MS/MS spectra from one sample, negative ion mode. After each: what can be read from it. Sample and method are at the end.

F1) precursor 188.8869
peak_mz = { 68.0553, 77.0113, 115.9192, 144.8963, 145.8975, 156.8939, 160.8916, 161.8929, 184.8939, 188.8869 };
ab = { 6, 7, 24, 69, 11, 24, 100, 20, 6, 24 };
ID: Reads as inorganic or metal-containing ion. Estimated probability 0.80. Elutes at 35.2 min. CE 21.5.

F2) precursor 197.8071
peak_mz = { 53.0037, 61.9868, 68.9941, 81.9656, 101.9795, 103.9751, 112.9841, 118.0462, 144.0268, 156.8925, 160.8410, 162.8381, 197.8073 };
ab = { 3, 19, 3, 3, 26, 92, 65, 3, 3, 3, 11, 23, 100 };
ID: Reads as inorganic or metal-containing ion. Estimated probability 0.80. The spectrum may be mixed. Elutes at 35.3 min. CE 21.5.

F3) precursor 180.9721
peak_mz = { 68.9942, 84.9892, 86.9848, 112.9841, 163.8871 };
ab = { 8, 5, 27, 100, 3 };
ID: Reads as inorganic or metal-containing ion. Estimated probability 0.80. Elutes at 35.2 min. CE 21.5.

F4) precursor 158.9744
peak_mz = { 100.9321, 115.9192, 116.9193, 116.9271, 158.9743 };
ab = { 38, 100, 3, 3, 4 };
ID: Reads as inorganic or metal-containing ion. Estimated probability 0.80. Elutes at 35.2 min. CE 21.5.

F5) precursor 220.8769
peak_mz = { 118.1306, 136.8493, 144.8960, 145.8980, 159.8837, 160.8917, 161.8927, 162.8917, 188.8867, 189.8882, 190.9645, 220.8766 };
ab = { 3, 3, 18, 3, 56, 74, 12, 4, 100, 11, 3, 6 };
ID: Reads as inorganic or metal-containing ion. Estimated probability 0.80. Elutes at 35.2 min. CE 21.5.

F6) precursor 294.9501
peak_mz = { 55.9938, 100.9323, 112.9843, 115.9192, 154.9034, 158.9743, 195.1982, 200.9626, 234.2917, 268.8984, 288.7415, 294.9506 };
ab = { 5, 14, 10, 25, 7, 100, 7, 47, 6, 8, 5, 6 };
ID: Reads as inorganic or metal-containing ion. Estimated probability 0.80. Elutes at 35.3 min. CE 21.5.

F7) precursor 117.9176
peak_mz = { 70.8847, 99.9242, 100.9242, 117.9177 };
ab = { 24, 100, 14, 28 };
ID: Reads as inorganic or metal-containing ion. This scan alone may not settle the call. Estimated probability 0.78. The spectrum may be mixed. Elutes at 35.1 min. CE 21.5.

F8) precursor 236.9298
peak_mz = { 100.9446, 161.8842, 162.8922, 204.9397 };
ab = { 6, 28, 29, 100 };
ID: Reads as inorganic or metal-containing ion. Estimated probability 0.80. Elutes at 35.3 min. CE 21.5.

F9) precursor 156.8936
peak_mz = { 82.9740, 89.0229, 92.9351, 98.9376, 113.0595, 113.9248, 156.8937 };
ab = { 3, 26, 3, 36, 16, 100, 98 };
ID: Reads as inorganic or metal-containing ion. Estimated probability 0.80. The spectrum may be mixed. Elutes at 35.3 min. CE 21.5.

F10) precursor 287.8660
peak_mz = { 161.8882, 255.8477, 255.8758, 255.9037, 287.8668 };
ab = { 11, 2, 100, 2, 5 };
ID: Reads as inorganic or metal-containing ion. This scan alone may not settle the call. Estimated probability 0.78. Elutes at 35.3 min. CE 21.5.

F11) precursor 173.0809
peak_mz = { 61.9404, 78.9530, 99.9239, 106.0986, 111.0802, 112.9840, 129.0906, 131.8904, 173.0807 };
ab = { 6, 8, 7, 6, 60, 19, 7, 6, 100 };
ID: Mass differences fit CO2 to 129.0906. Elutes at 35.2 min. CE 21.5.

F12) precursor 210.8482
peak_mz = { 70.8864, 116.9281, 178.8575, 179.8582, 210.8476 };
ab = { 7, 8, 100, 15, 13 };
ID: Reads as inorganic or metal-containing ion. Estimated probability 0.80. Elutes at 35.3 min. CE 21.5.

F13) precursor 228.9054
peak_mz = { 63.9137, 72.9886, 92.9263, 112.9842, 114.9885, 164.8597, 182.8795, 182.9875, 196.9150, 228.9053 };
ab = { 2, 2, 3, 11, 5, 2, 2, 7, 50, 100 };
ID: Reads as inorganic or metal-containing ion. Estimated probability 0.80. Elutes at 35.2 min. CE 21.5.

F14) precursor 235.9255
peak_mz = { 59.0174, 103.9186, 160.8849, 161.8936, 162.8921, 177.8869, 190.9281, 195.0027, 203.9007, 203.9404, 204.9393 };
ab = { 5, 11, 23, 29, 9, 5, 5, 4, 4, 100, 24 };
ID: Reads as inorganic or metal-containing ion. Estimated probability 0.80. The spectrum may be mixed. Elutes at 35.3 min. CE 21.5.

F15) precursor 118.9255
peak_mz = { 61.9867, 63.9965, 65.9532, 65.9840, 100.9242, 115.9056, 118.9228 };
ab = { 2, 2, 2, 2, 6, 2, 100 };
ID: Reads as inorganic or metal-containing ion. Estimated probability 0.65. The spectrum may be mixed. Elutes at 35.3 min. CE 21.5.

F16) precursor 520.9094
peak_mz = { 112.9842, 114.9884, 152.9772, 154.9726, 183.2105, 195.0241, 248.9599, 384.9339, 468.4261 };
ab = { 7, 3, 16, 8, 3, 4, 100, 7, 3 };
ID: Reads as inorganic or metal-containing ion. Estimated probability 0.80. Elutes at 35.2 min. CE 21.5.

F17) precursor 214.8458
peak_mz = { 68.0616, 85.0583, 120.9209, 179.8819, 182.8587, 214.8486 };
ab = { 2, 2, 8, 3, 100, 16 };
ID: Reads as inorganic or metal-containing ion. This scan alone may not settle the call. Estimated probability 0.78. The spectrum may be mixed. Elutes at 35.2 min. CE 21.5.

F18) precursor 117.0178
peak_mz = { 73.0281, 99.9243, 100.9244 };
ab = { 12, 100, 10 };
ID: Reads as inorganic or metal-containing ion. Estimated probability 0.80. The spectrum may be mixed. Elutes at 35.1 min. CE 21.5.

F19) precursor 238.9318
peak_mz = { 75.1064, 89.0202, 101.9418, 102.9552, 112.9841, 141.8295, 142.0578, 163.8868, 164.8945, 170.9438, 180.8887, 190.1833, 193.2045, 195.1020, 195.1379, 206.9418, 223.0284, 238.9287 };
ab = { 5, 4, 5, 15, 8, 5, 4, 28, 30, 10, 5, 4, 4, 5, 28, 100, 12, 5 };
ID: Reads as inorganic or metal-containing ion. Estimated probability 0.80. Elutes at 35.3 min. CE 21.5.

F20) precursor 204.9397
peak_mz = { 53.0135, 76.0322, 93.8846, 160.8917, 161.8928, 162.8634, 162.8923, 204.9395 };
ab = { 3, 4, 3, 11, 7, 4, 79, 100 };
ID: Reads as inorganic or metal-containing ion. This scan alone may not settle the call. Estimated probability 0.78. Elutes at 35.2 min. CE 21.5.

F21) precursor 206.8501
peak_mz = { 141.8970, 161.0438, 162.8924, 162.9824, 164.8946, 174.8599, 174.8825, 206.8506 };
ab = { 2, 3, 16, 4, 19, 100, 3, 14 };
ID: Reads as inorganic or metal-containing ion. Estimated probability 0.80. Elutes at 35.2 min. CE 21.5.

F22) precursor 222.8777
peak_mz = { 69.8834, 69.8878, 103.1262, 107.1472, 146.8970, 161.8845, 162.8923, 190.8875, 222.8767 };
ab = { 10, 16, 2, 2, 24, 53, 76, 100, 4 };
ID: Reads as inorganic or metal-containing ion. Estimated probability 0.80. Elutes at 35.2 min. CE 21.5.

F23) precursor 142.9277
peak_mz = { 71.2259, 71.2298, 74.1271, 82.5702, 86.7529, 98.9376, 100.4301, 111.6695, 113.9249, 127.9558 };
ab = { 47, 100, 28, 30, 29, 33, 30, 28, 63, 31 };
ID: Reads as inorganic or metal-containing ion. This scan alone may not settle the call. Estimated probability 0.78. The spectrum may be mixed. Elutes at 35.3 min. CE 21.5.

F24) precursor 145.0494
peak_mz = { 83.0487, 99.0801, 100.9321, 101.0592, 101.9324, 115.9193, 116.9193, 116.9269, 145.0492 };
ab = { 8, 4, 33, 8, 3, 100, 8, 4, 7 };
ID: Reads as inorganic or metal-containing ion. Estimated probability 0.80. The spectrum may be mixed. Elutes at 35.3 min. CE 21.5.

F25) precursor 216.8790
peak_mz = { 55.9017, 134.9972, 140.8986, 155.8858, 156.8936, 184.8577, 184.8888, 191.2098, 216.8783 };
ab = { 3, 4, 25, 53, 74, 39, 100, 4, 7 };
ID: Reads as inorganic or metal-containing ion. Estimated probability 0.80. Elutes at 35.3 min. CE 21.5.

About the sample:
Organism: Solanum lycopersicum
MS platform: Thermo Q Exactive Plus Orbitrap
Method: C30 reversed phase, negative mode
Treatment: control (no waterlogging)
Strain: Moneymaker
Extract: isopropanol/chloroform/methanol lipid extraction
Material: roots
This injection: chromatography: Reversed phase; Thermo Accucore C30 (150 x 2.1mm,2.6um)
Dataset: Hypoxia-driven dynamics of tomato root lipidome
